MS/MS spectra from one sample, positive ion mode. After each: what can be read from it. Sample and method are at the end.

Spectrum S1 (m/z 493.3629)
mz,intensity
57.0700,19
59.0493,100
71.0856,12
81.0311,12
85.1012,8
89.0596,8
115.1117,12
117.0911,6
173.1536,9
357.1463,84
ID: Fragments with one fitting formula: 117.0911 C6H13O2+, 89.0596 C4H9O2+, 85.1012 C6H13+, 71.0856 C5H11+, 59.0493 C3H7O+, 57.0700 C4H9+. No confident formula. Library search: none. Retention time: 1268 s.

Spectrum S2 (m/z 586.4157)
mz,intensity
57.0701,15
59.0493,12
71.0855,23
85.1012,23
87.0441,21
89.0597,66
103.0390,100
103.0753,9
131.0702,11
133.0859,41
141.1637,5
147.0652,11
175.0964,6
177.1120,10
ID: Tentatively CCCCCCCCCCOCCOCCOCCOCCOCCOCCOCCOCCOCC(=O)O or a related isomer (C28H56O11, [M+NH4]+). Retention time: 1181 s.
Fragment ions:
177.1120 C8H17O4+
175.0964 C8H15O4+
147.0652 C6H11O4+
141.1637 C10H21+
133.0859 C6H13O3+
131.0702 C6H11O3+
103.0753 C5H11O2+
103.0390 C4H7O3+
89.0597 C4H9O2+
87.0441 C4H7O2+
85.1012 C6H13+
71.0855 C5H11+
59.0493 C3H7O+
57.0701 C4H9+
Possible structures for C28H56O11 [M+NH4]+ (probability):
70% CCCCCCCCCCOCCOCCOCCOCCOCCOCCOCCOCCOCC(=O)O
30% something else

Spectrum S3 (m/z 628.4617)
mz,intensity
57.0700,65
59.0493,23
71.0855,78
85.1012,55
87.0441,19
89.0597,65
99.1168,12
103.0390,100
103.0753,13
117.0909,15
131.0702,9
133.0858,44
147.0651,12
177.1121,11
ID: Tentatively CCCCCCCCCCCCCOCCOCCOCCOCCOCCOCCOCCOCCOCC(=O)O or a related isomer (C31H62O11, [M+NH4]+). Retention time: 1229 s.
Fragment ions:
177.1121 C8H17O4+
147.0651 C6H11O4+
133.0858 C6H13O3+
131.0702 C6H11O3+
117.0909 C6H13O2+
103.0753 C5H11O2+
103.0390 C4H7O3+
99.1168 C7H15+
89.0597 C4H9O2+
87.0441 C4H7O2+
85.1012 C6H13+
71.0855 C5H11+
59.0493 C3H7O+
57.0700 C4H9+
Possible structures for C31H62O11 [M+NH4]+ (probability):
57% CCCCCCCCCCCCCOCCOCCOCCOCCOCCOCCOCCOCCOCC(=O)O
43% something else

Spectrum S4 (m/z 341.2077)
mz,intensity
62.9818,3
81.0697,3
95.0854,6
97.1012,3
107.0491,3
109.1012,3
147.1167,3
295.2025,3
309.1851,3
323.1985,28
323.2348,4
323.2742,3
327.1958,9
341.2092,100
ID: Best ion formula, uncertain: C17H34KO4+. This ion alone may not settle the call. Retention time: 1215 s.
Fragment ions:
341.2092 C17H34KO4+ (precursor)
323.1985 C17H32KO3+ loss of H2O
295.2025 C16H32KO2+ loss of CH2O2
147.1167 C11H15+
109.1012 C8H13+
107.0491 C7H7O+
97.1012 C7H13+
95.0854 C7H11+
81.0697 C6H9+

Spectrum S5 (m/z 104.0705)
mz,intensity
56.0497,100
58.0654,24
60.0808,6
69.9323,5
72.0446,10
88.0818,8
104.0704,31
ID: C4H10NO2+; most likely C4H9NO2 as [M+H]+. No structure assigned. Retention time: 1195 s.
Fragment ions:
104.0704 C4H10NO2+ (precursor)
72.0446 C3H6NO+ loss of CH4O
60.0808 C3H10N+ loss of CO2
58.0654 C3H8N+ loss of CH2O2
56.0497 C3H6N+ loss of CH4O2

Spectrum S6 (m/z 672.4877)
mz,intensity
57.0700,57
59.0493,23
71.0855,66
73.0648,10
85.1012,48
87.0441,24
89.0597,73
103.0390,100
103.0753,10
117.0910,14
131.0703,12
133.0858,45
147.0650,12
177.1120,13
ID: Tentatively CCCCCCCCCCCCCOCCOCCOCCOCCOCCOCCOCCOCCOCCOCC(=O)O or a related isomer (C33H66O12, [M+NH4]+). Retention time: 1233 s.
Fragment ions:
177.1120 C8H17O4+
147.0650 C6H11O4+
133.0858 C6H13O3+
131.0703 C6H11O3+
117.0910 C6H13O2+
103.0753 C5H11O2+
103.0390 C4H7O3+
89.0597 C4H9O2+
87.0441 C4H7O2+
85.1012 C6H13+
73.0648 C4H9O+
71.0855 C5H11+
59.0493 C3H7O+
57.0700 C4H9+
Possible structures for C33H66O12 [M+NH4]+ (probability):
53% CCCCCCCCCCCCCOCCOCCOCCOCCOCCOCCOCCOCCOCCOCC(=O)O
47% something else

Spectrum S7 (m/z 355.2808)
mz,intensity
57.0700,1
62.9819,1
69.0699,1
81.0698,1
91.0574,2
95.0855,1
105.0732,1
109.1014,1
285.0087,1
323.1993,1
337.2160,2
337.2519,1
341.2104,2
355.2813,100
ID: Best ion formula, uncertain: C19H40NaO4+. This ion alone may not settle the call. Retention time: 1218 s.

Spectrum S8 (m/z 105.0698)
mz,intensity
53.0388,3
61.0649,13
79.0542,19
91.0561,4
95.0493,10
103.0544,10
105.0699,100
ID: Composition C8H9+; not identified further. Retention time: 1194 s.

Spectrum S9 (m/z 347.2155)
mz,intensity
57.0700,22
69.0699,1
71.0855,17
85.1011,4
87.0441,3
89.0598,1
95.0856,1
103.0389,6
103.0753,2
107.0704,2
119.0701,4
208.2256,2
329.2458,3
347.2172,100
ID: Fragments with one fitting formula: 119.0701 C5H11O3+, 107.0704 C4H11O3+, 103.0389 C4H7O3+, 95.0856 C7H11+, 89.0598 C4H9O2+, 87.0441 C4H7O2+, 85.1011 C6H13+, 71.0855 C5H11+, 69.0699 C5H9+, 57.0700 C4H9+. No confident formula. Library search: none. Retention time: 1215 s.

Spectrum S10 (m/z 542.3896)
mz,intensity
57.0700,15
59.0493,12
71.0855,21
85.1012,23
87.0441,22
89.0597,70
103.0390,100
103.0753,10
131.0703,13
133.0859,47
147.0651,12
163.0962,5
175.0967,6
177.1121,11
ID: Tentatively CCCCCCCCCCOCCOCCOCCOCCOCCOCCOCCOCC(=O)O or a related isomer (C26H52O10, [M+NH4]+). Retention time: 1181 s.
Fragment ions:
177.1121 C8H17O4+
175.0967 C8H15O4+
163.0962 C7H15O4+
147.0651 C6H11O4+
133.0859 C6H13O3+
131.0703 C6H11O3+
103.0753 C5H11O2+
103.0390 C4H7O3+
89.0597 C4H9O2+
87.0441 C4H7O2+
85.1012 C6H13+
71.0855 C5H11+
59.0493 C3H7O+
57.0700 C4H9+
Possible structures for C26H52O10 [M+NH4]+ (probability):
68% CCCCCCCCCCOCCOCCOCCOCCOCCOCCOCCOCC(=O)O
32% something else

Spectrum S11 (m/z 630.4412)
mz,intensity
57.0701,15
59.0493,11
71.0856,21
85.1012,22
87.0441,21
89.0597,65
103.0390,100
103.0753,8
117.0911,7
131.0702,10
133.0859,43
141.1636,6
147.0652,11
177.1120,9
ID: Tentatively CCCCCCCCCCOCCOCCOCCOCCOCCOCCOCCOCCOCCOCC(=O)O or a related isomer (C30H60O12, [M+NH4]+). Retention time: 1181 s.
Fragment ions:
177.1120 C8H17O4+
147.0652 C6H11O4+
141.1636 C10H21+
133.0859 C6H13O3+
131.0702 C6H11O3+
117.0911 C6H13O2+
103.0753 C5H11O2+
103.0390 C4H7O3+
89.0597 C4H9O2+
87.0441 C4H7O2+
85.1012 C6H13+
71.0856 C5H11+
59.0493 C3H7O+
57.0701 C4H9+
Possible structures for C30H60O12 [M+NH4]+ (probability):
70% CCCCCCCCCCOCCOCCOCCOCCOCCOCCOCCOCCOCCOCC(=O)O
30% something else

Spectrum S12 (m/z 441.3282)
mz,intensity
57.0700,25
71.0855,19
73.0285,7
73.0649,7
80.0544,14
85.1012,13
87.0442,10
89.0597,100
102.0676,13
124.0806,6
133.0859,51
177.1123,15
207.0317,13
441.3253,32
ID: Fragments with one fitting formula: 89.0597 C4H9O2+, 87.0442 C4H7O2+, 85.1012 C6H13+, 73.0649 C4H9O+, 73.0285 C3H5O2+, 71.0855 C5H11+, 57.0700 C4H9+. Commonly read as 89.0597 (polyethylene glycol unit), though other structures fit. No confident formula. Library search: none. Retention time: 1237 s.

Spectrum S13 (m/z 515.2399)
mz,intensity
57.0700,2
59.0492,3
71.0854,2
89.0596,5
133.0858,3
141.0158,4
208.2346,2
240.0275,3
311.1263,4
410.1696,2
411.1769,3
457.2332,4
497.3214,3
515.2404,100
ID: Best ion formula, uncertain: C30H36NaO6+. Retention time: 1190 s.
Fragment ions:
515.2404 C30H36NaO6+ (precursor)
457.2332 C28H34NaO4+ loss of C2H2O2
411.1769 C22H28NaO6+
410.1696 C22H27NaO6+•
141.0158 C4H6NaO4+
71.0854 C5H11+
59.0492 C3H7O+
57.0700 C4H9+

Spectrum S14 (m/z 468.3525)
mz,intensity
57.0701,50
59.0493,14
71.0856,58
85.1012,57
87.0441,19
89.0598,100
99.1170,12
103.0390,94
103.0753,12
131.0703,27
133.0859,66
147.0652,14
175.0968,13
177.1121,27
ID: Tentatively CCCCCCCCCCCOCCOCCOCCOCCOCCOCC(=O)O or a related isomer (C23H46O8, [M+NH4]+). Retention time: 1207 s.
Fragment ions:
177.1121 C8H17O4+
175.0968 C8H15O4+
147.0652 C6H11O4+
133.0859 C6H13O3+
131.0703 C6H11O3+
103.0753 C5H11O2+
103.0390 C4H7O3+
99.1170 C7H15+
89.0598 C4H9O2+
87.0441 C4H7O2+
85.1012 C6H13+
71.0856 C5H11+
59.0493 C3H7O+
57.0701 C4H9+
Possible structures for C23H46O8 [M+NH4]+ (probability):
55% CCCCCCCCCCCOCCOCCOCCOCCOCCOCC(=O)O
45% something else

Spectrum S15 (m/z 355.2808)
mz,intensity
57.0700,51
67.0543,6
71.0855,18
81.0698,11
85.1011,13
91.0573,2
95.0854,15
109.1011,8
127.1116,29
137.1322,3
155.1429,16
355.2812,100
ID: Fragments with one fitting formula: 137.1322 C10H17+, 109.1011 C8H13+, 95.0854 C7H11+, 85.1011 C6H13+, 81.0698 C6H9+, 71.0855 C5H11+, 67.0543 C5H7+, 57.0700 C4H9+. No confident formula. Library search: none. Retention time: 1330 s.

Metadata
Instrument: Q Exactive HF
Preparation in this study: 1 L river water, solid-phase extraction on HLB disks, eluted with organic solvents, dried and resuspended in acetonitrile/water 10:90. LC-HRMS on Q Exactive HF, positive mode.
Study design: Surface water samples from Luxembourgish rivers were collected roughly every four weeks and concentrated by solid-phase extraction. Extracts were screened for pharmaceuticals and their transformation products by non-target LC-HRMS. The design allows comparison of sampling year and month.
Run details: extract: solid-phase extraction (HLB disk), acetonitrile/water 10:90; method: LC-HRMS Q Exactive HF, positive mode; setting: river, Luxembourg monitoring; material: river surface water
Study: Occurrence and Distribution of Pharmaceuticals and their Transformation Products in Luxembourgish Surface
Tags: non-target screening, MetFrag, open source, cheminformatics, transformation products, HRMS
